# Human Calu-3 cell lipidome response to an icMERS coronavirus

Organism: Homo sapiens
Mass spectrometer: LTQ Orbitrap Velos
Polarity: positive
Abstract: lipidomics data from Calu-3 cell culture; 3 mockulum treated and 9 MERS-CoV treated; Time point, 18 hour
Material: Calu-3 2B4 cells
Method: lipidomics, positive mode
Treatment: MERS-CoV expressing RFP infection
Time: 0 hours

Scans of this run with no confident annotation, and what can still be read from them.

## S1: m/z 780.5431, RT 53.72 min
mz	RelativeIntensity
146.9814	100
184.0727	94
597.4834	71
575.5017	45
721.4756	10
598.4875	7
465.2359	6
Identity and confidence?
Tentative composition C42H80NNaO8P+.
Annotated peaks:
146.9814 C2H5NaO4P+
465.2359 C23H39NaO6P+
575.5017 C37H67O4+
721.4756 C39H71NaO8P+

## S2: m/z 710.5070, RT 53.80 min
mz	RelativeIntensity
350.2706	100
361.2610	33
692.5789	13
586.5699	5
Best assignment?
The ion is C40H73NO7P+. This scan alone may not settle the call.
Annotated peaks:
361.2610 C22H35NO3+•

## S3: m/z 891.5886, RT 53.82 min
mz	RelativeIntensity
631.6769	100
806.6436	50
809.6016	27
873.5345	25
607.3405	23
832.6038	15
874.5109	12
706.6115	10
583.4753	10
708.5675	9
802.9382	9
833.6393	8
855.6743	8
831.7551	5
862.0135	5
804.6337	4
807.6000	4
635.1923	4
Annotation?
Tentative composition C47H88O13P+. This ion alone may not settle the call.

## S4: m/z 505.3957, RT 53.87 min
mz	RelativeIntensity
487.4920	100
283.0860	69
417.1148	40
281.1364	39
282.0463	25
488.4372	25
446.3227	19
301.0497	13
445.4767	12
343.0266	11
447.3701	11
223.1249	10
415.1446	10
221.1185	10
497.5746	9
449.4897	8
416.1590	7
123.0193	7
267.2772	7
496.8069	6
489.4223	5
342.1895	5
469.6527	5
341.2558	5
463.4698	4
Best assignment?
Tentative composition C30H53N2O4+. This scan alone may not settle the call. Much of the strong signal is not assigned to this ion.

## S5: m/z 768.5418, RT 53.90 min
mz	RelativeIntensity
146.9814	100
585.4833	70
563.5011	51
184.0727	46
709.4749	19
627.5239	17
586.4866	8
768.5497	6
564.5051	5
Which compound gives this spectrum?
Tentative composition C41H80NNaO8P+. Likely class: Glycerophospholipids.
Annotated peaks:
146.9814 C2H5NaO4P+
709.4749 C38H71NaO8P+
768.5497 C41H80NNaO8P+ precursor

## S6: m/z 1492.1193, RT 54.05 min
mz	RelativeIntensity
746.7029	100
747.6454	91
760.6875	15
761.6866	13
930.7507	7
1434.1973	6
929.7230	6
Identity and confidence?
Tentative composition C82H161N2O16P2+. This ion alone may not settle the call. Much of the strong signal is not assigned to this ion.

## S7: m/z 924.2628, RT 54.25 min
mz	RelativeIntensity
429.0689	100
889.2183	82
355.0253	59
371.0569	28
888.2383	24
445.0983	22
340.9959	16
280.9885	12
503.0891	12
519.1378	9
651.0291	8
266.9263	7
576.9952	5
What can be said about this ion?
Reads as siloxane background ion. This scan alone may not settle the call.

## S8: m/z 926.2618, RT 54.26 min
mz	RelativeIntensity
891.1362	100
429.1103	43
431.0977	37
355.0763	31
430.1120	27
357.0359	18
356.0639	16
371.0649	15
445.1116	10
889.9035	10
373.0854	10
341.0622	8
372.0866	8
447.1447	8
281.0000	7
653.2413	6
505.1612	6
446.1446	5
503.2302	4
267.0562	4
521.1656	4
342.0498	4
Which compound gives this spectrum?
Reads as siloxane background ion. This scan alone may not settle the call.

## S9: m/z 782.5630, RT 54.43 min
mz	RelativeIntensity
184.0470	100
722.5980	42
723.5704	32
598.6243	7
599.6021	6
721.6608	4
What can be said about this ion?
Tentative composition C44H81NO8P+. This scan alone may not settle the call. Much of the strong signal is not assigned to this ion.

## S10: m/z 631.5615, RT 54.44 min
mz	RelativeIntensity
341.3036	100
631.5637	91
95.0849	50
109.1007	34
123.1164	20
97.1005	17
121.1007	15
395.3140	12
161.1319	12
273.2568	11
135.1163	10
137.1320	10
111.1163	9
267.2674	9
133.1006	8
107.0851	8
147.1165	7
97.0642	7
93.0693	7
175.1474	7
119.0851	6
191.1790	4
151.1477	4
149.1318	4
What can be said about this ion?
Ion C41H75O4+, likely [M+H-H2O]+ of C41H76O5; structure open.
Annotated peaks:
93.0693 C7H9+
95.0849 C7H11+
97.0642 C6H9O+
97.1005 C7H13+
107.0851 C8H11+
109.1007 C8H13+
111.1163 C8H15+
119.0851 C9H11+
121.1007 C9H13+
123.1164 C9H15+
133.1006 C10H13+
135.1163 C10H15+
137.1320 C10H17+
147.1165 C11H15+
149.1318 C11H17+
151.1477 C11H19+
161.1319 C12H17+
175.1474 C13H19+
191.1790 C14H23+
267.2674 C18H35O+
273.2568 C20H33+
341.3036 C21H41O3+
395.3140 C24H43O4+
631.5637 C41H75O4+ precursor

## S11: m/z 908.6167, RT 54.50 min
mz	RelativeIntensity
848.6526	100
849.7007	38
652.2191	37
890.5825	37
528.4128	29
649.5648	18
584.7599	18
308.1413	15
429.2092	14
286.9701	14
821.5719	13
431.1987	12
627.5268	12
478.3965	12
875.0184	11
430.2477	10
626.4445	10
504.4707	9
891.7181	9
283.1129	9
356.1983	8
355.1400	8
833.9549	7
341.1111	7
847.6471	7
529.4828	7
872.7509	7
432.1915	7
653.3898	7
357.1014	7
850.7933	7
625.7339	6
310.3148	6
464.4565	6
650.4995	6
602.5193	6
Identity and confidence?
Tentative composition C47H91NO13P+. This scan alone may not settle the call.

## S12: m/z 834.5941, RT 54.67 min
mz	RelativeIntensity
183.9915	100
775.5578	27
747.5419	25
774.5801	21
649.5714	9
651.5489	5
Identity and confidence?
Tentative composition C48H85NO8P+. This scan alone may not settle the call.
Annotated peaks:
183.9915 C7H5O4P+•
651.5489 C47H71O+
775.5578 C46H80O7P+

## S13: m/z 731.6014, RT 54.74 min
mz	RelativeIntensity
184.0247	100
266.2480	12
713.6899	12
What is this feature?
The ion is C41H84N2O6P+. This scan alone may not settle the call.

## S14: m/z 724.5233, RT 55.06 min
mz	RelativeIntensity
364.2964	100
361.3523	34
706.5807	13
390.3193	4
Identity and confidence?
Likely the lipid PE 36:3 (C41H76NO8P, [M+H-H2O]+). This scan alone may not settle the call.
Annotated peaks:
364.2964 C19H43NO3P+

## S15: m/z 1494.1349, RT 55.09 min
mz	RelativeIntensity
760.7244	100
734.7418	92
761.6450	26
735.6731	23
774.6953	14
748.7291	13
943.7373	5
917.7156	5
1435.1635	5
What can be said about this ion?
Tentative composition C80H164N2NaO16P2+. This ion alone may not settle the call. Much of the strong signal is not assigned to this ion.
